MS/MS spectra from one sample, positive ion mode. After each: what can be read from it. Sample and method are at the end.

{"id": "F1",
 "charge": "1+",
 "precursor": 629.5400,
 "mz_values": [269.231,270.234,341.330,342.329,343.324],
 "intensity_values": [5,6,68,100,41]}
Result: Tentative composition C41H71O4+. What was isolated is the M+2 isotope of that ion. Elutes at 16.9 min.

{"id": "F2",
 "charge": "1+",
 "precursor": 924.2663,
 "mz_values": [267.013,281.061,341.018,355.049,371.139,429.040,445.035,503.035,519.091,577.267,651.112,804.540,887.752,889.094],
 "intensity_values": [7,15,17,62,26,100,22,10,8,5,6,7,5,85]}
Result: Likely siloxane background ion. A better scan would help confirm this. (p = 0.93). Elutes at 17.2 min.

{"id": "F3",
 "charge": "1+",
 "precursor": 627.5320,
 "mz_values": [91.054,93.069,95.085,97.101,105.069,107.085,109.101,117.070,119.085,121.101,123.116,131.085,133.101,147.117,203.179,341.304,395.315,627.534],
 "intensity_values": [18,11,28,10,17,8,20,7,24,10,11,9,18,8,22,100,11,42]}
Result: Tentative composition C41H71O4+. Elutes at 16.9 min.
Fragment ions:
  627.534: precursor
  395.315: C24H43O4+
  341.304: C21H41O3+
  203.179: C15H23+
  147.117: C11H15+
  133.101: C10H13+
  131.085: C10H11+
  123.116: C9H15+
  121.101: C9H13+
  119.085: C9H11+
  117.070: C9H9+
  109.101: C8H13+
  107.085: C8H11+
  105.069: C8H9+
  97.101: C7H13+
  95.085: C7H11+
  93.069: C7H9+
  91.054: C7H7+

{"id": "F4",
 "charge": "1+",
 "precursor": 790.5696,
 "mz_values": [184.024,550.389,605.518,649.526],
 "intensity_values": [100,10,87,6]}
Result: Tentative composition C46H81NO7P+. A better scan would help confirm this. Elutes at 18.8 min.

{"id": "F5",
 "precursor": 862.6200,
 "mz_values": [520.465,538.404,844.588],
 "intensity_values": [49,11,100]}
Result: The ion is C46H88NO13+. Class: Sphingolipids. A better scan would help confirm this. (p = 0.97). Elutes at 18.0 min.
Fragment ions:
  844.588: C46H84O13+•

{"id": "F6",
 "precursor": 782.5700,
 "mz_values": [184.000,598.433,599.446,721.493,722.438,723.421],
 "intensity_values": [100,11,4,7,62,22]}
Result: Tentative composition C44H81NO8P+. A better scan would help confirm this. (p = 0.72). Elutes at 18.9 min.
Fragment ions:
  184.000: C3H7NO6P+

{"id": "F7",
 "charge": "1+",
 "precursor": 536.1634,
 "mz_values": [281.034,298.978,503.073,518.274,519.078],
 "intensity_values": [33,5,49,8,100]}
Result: Likely siloxane background ion. A better scan would help confirm this. (p = 0.93). Elutes at 18.2 min.

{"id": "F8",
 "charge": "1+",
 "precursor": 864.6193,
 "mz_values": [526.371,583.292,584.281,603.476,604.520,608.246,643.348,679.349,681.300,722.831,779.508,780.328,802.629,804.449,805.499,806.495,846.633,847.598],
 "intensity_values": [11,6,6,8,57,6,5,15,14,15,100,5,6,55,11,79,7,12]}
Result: Tentative composition C46H90NO11S+. A better scan would help confirm this. Some main peaks are unassigned, so the spectrum may be mixed. Elutes at 17.1 min.

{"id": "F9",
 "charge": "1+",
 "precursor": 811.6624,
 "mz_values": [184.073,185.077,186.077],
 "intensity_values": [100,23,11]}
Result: A weak lead: SM 42:3;O2, C47H91N2O6P, [M+H]+. (p = 0.58). Elutes at 19.0 min.
Fragment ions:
  184.073: C5H15NO4P+

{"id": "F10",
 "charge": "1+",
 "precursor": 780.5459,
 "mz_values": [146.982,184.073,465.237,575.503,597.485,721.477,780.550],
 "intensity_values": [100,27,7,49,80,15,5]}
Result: Likely formula C42H80NO8P ([M+Na]+, ion C42H80NNaO8P+). Class: Glycerophospholipids. (p = 0.83). Elutes at 18.8 min.
Fragment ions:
  780.550: precursor
  721.477: C39H71NaO8P+ loss of C3H9N
  465.237: C23H39NaO6P+
  146.982: C2H5NaO4P+

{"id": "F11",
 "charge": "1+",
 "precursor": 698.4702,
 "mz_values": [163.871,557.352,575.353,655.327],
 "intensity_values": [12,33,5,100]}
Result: The ion is C36H70NNaO8P+. A better scan would help confirm this. Some main peaks are unassigned, so the spectrum may be mixed. Elutes at 17.7 min.

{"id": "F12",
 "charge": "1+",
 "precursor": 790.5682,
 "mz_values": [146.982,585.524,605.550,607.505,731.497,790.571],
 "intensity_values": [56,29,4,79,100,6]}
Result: Likely formula C44H82NO7P ([M+Na]+, ion C44H82NNaO7P+). Class: Glycerophospholipids. (p = 0.75). Elutes at 19.7 min.
Fragment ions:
  790.571: precursor
  731.497: C41H73NaO7P+ loss of C3H9N
  146.982: C2H5NaO4P+

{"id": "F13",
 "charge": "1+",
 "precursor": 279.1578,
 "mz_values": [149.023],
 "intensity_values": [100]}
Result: Likely formula C16H22O4 ([M+H]+, ion C16H23O4+). (p = 0.79). Elutes at 17.8 min.
Structure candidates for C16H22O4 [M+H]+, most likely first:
  0.27 Dibutyl phthalate, CCCCOC(=O)c1ccccc1C(=O)OCCCC
  0.07 Diisobutyl phthalate, CC(C)COC(=O)c1ccccc1C(=O)OCC(C)C
  0.06 Octyl hydrogen phthalate, CCCCCCCCOC(=O)c1ccccc1C(=O)O
  0.60 none of these
Fragment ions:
  149.023: C8H5O3+ loss of C8H18O

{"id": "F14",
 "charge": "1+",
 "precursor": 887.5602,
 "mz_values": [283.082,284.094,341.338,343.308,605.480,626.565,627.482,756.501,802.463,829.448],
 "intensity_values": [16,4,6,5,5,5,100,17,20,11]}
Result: Likely the lipid PI 38:4 (C47H83O13P, [M+H]+). A better scan would help confirm this. (p = 0.71). Elutes at 17.0 min.
Fragment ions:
  802.463: C41H71O13P+•
  627.482: C36H67O8+
  605.480: C37H65O6+
  283.082: C13H15O7+

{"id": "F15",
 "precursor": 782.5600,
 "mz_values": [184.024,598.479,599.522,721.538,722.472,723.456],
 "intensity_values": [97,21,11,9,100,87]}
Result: Tentative composition C44H81NO8P+. Some main peaks are unassigned, so the spectrum may be mixed. Elutes at 18.7 min.

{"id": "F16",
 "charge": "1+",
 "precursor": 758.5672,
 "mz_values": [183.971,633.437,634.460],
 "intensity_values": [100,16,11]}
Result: Tentative composition C42H81NO8P+. A better scan would help confirm this. Some main peaks are unassigned, so the spectrum may be mixed. Elutes at 19.7 min.

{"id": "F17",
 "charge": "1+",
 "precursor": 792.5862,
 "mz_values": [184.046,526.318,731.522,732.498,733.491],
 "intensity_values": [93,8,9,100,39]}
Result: Tentative composition C46H83NO7P+. Some main peaks are unassigned, so the spectrum may be mixed. Elutes at 19.6 min.

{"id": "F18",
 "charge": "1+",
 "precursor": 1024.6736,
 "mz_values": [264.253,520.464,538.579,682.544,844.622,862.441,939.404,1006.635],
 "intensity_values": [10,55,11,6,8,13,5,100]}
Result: Tentative composition C52H98NO18+. A better scan would help confirm this. Elutes at 17.4 min.

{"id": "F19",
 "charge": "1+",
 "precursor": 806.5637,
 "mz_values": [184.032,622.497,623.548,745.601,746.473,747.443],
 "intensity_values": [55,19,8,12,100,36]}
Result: Tentative composition C46H81NO8P+. A better scan would help confirm this. Some main peaks are unassigned, so the spectrum may be mixed. Elutes at 17.4 min.

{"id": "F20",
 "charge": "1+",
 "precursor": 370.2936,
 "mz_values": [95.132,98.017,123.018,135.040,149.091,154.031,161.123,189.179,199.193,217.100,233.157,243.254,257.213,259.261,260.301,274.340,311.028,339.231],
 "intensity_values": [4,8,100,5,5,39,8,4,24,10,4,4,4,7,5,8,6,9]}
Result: Tentative composition C21H40NO4+. Some main peaks are unassigned, so the spectrum may be mixed. Elutes at 17.8 min.

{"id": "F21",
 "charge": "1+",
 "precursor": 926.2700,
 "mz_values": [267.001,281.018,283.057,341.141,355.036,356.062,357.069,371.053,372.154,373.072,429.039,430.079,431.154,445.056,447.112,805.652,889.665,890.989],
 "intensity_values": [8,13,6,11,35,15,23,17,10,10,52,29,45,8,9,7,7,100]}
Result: Likely siloxane background ion. A better scan would help confirm this. (p = 0.91). Elutes at 17.2 min.

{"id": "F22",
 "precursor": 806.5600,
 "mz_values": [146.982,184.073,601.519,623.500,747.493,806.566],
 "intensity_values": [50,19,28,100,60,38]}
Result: Tentative composition C44H82NNaO8P+. A better scan would help confirm this. (p = 0.71). Elutes at 18.8 min.
Fragment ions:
  806.566: precursor
  747.493: C41H73NaO8P+ loss of C3H9N
  146.982: C2H5NaO4P+

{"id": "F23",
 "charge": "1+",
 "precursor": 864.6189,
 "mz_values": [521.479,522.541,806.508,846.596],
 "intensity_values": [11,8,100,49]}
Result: Tentative composition C46H88NO13+. What was isolated is the M+2 isotope of that ion. Elutes at 18.0 min.

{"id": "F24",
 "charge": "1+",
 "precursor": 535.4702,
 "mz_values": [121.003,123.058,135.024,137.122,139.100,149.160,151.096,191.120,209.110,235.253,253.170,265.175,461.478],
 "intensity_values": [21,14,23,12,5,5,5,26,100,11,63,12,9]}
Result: The ion is C34H63O4+. A better scan would help confirm this. Some main peaks are unassigned, so the spectrum may be mixed. Elutes at 17.7 min.

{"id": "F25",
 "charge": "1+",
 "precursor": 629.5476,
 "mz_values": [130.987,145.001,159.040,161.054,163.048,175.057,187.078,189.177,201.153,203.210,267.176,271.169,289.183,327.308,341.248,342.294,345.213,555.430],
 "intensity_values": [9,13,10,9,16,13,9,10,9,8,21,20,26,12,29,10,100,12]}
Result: Tentative composition C41H73O4+. Some main peaks are unassigned, so the spectrum may be mixed. Elutes at 17.6 min.

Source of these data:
Species: Homo sapiens
Mass spectrometer: LTQ Velos ETD
Sample: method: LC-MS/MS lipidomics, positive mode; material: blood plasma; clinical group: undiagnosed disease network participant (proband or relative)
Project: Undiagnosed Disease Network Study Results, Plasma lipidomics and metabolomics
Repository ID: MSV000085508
